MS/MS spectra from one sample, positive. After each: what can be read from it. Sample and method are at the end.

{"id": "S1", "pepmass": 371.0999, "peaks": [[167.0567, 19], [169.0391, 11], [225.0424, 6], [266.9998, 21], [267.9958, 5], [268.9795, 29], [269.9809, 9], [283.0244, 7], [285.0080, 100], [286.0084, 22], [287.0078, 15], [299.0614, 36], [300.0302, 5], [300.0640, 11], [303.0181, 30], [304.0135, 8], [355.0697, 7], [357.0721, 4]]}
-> Reads as siloxane background ion. Estimated probability 0.95. RT 7.6 min.

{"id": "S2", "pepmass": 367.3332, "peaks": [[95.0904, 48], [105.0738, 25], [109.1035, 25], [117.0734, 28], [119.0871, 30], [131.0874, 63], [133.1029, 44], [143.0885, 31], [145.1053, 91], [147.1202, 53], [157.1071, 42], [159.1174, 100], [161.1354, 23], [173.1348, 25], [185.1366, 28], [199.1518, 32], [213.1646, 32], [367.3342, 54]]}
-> Ion formula probably C27H43+. Some main peaks are unassigned, so the spectrum may be mixed. RT 7.8 min.

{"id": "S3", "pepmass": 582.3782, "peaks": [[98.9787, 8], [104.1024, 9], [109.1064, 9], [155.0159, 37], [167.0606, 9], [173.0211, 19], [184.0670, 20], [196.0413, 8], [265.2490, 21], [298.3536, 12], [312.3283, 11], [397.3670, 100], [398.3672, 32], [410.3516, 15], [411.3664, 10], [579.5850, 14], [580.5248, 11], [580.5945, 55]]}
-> A weak lead: LPS 22:0, C28H56NO9P, [M+H]+. RT 7.8 min.

{"id": "S4", "pepmass": 724.5275, "peaks": [[97.0699, 10], [105.0741, 13], [146.9844, 31, "C4H4O4P+"], [161.1317, 13, "C12H17+"], [184.0764, 41, "C12H10NO+"], [186.0814, 10], [266.2896, 13], [279.2685, 11, "C19H35O+"], [280.2657, 12, "C18H34NO+"], [361.2742, 100, "C23H37O3+"], [362.2732, 16], [364.2609, 17], [542.4900, 52], [543.4752, 11, "C36H63O3+ (C5H12NO4P lost)"], [544.5036, 18], [666.4600, 30], [667.4755, 11, "C38H68O7P+ (C3H7N lost)"], [668.4944, 17]]}
-> Ion formula probably C41H75NO7P+. Class: Glycerophospholipids. Estimated probability 0.76. RT 7.9 min.

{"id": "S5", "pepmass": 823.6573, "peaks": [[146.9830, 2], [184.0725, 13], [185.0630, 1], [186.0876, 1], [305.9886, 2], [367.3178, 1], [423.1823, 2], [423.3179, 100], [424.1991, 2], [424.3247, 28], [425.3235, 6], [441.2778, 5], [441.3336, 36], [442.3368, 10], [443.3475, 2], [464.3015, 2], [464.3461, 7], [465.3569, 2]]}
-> Composition C54H88NaO4+; not identified further. Some main peaks are unassigned, so the spectrum may be mixed. RT 8.0 min.

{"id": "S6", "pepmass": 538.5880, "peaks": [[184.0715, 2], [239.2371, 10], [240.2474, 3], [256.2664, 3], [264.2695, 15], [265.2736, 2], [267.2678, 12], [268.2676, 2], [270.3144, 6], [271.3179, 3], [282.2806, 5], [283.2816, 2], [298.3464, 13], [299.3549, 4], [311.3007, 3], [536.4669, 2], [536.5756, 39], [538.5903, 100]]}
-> Ranked ion formulas (unconfirmed): C36H76NO+ (score 0.52, explains 58%). If right, neutral C36H75NO, [M+H]+. Under C36H76NO+: main product ions: 298.3464 C20H44N+, 270.3144 C18H40N+, 267.2678 C18H35O+, 239.2371 C16H31O+. RT 8.1 min.

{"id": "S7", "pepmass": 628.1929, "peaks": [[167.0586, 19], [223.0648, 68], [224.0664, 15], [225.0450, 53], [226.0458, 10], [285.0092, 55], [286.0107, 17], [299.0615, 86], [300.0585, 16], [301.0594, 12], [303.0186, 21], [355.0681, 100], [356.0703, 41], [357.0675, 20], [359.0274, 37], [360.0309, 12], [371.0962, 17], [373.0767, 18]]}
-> Reads as siloxane background ion. Estimated probability 0.95. RT 8.1 min.

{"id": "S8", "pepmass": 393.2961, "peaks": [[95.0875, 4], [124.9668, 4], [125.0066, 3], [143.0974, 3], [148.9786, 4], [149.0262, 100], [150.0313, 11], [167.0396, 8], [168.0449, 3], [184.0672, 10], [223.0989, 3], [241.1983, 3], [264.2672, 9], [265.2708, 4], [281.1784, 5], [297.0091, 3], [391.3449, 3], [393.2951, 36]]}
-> Ion formula probably C22H42NaO4+. A better scan would help confirm this. Some main peaks are unassigned, so the spectrum may be mixed. RT 8.1 min.

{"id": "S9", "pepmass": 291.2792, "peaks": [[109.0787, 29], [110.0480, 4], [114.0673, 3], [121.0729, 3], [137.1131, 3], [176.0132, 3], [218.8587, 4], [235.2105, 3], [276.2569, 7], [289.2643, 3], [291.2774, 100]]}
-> Ion formula probably C19H35N2+. A better scan would help confirm this. RT 8.2 min.

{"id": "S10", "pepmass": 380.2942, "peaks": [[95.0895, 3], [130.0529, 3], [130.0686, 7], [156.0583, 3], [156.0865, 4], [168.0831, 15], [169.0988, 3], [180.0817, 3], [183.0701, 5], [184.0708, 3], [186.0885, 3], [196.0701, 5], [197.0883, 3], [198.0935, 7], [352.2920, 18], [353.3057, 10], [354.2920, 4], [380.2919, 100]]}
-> Not annotated. RT 8.3 min.

{"id": "S11", "pepmass": 738.5461, "peaks": [[184.0463, 1], [184.0733, 4, "C5H15NO4P+"], [203.0515, 1], [294.1636, 1], [361.2440, 1], [379.1534, 1], [432.7913, 1], [441.3006, 1], [484.2914, 1], [484.3311, 2], [558.4650, 1], [558.4921, 1], [576.4766, 1], [577.4962, 1], [682.4910, 1], [720.5385, 1, "C42H75NO6P+ (H2O lost)"], [736.7288, 1], [738.5489, 100, "C42H77NO7P+ precursor"]]}
-> A weak lead: PC O-34:5, C42H76NO7P, [M+H]+. A better scan would help confirm this. Estimated probability 0.65. RT 8.4 min.

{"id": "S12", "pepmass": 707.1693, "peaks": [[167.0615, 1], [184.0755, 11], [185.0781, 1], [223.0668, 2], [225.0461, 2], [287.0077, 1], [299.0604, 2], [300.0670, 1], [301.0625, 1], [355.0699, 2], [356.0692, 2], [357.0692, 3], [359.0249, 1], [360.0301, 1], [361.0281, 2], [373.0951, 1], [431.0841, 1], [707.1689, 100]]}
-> Reads as siloxane background ion. A better scan would help confirm this. Estimated probability 0.93. RT 8.5 min.

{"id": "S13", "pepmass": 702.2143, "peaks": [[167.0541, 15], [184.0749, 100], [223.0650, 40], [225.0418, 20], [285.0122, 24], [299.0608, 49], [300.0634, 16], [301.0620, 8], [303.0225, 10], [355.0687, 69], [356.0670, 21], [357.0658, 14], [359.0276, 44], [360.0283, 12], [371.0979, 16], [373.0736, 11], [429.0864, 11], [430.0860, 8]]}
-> Reads as siloxane background ion. Estimated probability 0.95. RT 8.5 min.

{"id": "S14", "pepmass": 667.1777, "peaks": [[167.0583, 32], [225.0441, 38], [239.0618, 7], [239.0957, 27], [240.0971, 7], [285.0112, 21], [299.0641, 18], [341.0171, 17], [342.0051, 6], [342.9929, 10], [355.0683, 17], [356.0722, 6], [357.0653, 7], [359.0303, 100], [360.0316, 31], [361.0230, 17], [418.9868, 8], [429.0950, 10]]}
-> Reads as siloxane background ion. Estimated probability 0.95. RT 8.5 min.

{"id": "S15", "pepmass": 837.6800, "peaks": [[125.0016, 4], [146.9841, 23, "C4H4O4P+"], [184.0761, 100, "C12H10NO+"], [185.0748, 6], [365.1361, 6], [366.2892, 4], [544.2734, 13], [545.2723, 6], [633.5951, 4], [652.5311, 4], [654.6011, 13], [655.6093, 9], [778.6042, 13, "C46H85NO6P+ (C3H9N lost)"], [779.5264, 4], [779.5848, 5], [779.6233, 6], [780.6010, 4], [837.6741, 4]]}
-> Likely formula C49H93N2O6P ([M+H]+, ion C49H94N2O6P+). Estimated probability 0.76. RT 8.6 min.

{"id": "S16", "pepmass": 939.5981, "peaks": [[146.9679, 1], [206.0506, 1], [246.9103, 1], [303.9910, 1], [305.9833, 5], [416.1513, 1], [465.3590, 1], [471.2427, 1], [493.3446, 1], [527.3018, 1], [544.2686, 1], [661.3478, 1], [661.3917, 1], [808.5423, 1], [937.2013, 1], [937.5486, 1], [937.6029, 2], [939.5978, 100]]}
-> Ion formula probably C51H88O13P+. A better scan would help confirm this. RT 8.6 min.

{"id": "S17", "pepmass": 917.6170, "peaks": [[163.1189, 8], [219.1766, 10], [259.1664, 25], [415.1723, 100], [416.1855, 23], [471.2366, 89, "C27H35O7+"], [472.2347, 28], [527.2925, 80], [528.3026, 42], [563.2239, 22, "C32H35O9+"], [564.1812, 10], [581.2308, 19], [583.3452, 8], [619.2972, 19], [637.3094, 10], [675.3489, 11, "C40H51O9+"], [722.5524, 12], [731.4161, 14, "C44H59O9+ (C12H26O lost)"]]}
-> Tentatively CC(C)(C)c1cc(CCC(=O)OCC(CO)(COC(=O)CCc2cc(C(C)(C)C)c(O)c(C(C)(C)C)c2)COC(=O)CCc2cc(C(C)(C)C)c(O)c(C(C)(C)C)c2)cc(C(C)(C)C)c1O (C56H84O10, [M+H]+). A better scan would help confirm this. Estimated probability 0.64. RT 8.6 min.
Ranked candidates for C56H84O10 [M+H]+: 0.64 CC(C)(C)c1cc(CCC(=O)OCC(CO)(COC(=O)CCc2cc(C(C)(C)C)c(O)c(C(C)(C)C)c2)COC(=O)CCc2cc(C(C)(C)C)c(O)c(C(C)(C)C)c2)cc(C(C)(C)C)c1O | 0.36 not listed

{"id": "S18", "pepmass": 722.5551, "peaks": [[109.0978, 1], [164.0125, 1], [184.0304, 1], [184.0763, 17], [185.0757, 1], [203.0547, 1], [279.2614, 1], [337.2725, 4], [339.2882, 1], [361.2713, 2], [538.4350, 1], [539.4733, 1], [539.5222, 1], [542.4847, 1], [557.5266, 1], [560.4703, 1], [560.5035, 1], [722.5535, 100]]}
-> Ranked ion formulas (unconfirmed): C42H76NO8+ (score 0.63, explains 87%). If right, neutral C42H75NO8, [M+H]+. Under C42H76NO8+: fragments: 560.5035 C36H66NO3+, 560.4703 C35H62NO4+, 557.5266 C38H69O2+, 539.5222 C38H67O+, 538.4350 C28H60NO8+, 361.2713 C23H37O3+, 339.2882 C21H39O3+, 337.2725 C21H37O3+, 203.0547 C8H11O6+, 184.0763 C12H10NO+. RT 8.6 min.

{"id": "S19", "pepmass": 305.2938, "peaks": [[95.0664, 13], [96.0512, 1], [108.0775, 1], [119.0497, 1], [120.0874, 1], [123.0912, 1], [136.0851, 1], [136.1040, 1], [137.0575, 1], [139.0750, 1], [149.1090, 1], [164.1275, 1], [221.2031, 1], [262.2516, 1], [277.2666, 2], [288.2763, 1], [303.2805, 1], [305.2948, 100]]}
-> Composition C20H37N2+; not identified further. A better scan would help confirm this. RT 8.6 min.

{"id": "S20", "pepmass": 750.5421, "peaks": [[119.0877, 13], [120.0937, 9], [120.9671, 10], [149.0999, 12], [164.0104, 18, "C4H7NO4P+"], [184.0751, 100, "C12H10NO+"], [185.0748, 9], [189.1698, 8], [203.1848, 25], [305.2849, 10, "C21H37O+"], [339.2798, 11], [359.2531, 16], [361.2675, 48], [362.2583, 10], [387.2863, 11, "C25H39O3+"], [463.2135, 8], [544.2800, 11], [612.5338, 9, "C40H70NO3+ (C3H7O4P lost)"]]}
-> Ion formula probably C43H77NO7P+. Estimated probability 0.66. RT 8.6 min.

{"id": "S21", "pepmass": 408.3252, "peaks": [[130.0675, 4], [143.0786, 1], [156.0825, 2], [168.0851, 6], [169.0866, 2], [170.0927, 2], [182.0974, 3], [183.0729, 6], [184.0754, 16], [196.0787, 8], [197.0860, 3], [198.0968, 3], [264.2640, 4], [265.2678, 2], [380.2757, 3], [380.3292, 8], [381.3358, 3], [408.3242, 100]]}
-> Ion formula probably C21H47NO4P+. A better scan would help confirm this. RT 8.8 min.

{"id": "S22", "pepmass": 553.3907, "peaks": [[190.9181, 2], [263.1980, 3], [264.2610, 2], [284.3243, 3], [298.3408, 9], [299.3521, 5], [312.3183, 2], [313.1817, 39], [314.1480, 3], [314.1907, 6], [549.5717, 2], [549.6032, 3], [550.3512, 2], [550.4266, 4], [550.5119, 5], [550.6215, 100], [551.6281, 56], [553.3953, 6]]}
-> Ion formula probably C30H58NaO5S+. A better scan would help confirm this. Some main peaks are unassigned, so the spectrum may be mixed. RT 8.8 min.

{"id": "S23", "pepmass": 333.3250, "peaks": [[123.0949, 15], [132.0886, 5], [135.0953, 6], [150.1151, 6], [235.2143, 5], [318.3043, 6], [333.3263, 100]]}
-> Composition C22H41N2+; not identified further. A better scan would help confirm this. RT 8.9 min.

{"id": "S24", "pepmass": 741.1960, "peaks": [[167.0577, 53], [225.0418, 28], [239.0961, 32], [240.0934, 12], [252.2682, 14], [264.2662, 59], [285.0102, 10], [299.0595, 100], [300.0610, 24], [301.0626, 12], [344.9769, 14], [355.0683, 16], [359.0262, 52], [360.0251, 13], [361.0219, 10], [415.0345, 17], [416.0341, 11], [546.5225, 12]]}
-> Reads as siloxane background ion. Estimated probability 0.95. RT 8.9 min.

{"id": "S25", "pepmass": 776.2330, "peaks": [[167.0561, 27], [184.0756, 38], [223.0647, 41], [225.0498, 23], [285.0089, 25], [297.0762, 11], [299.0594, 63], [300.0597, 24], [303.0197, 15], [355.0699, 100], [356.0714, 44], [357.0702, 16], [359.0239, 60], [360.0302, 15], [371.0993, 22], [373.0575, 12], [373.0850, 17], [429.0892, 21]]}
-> Reads as siloxane background ion. Estimated probability 0.95. RT 8.9 min.

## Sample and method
Source given for the study: animalia
Instrument: maXis
Preparation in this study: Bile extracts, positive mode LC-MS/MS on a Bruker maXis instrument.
Material: bile
Method: positive mode LC-MS/MS, maXis
Study: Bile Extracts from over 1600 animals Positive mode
Keywords: Bile Acids, Animals, Bile Salts
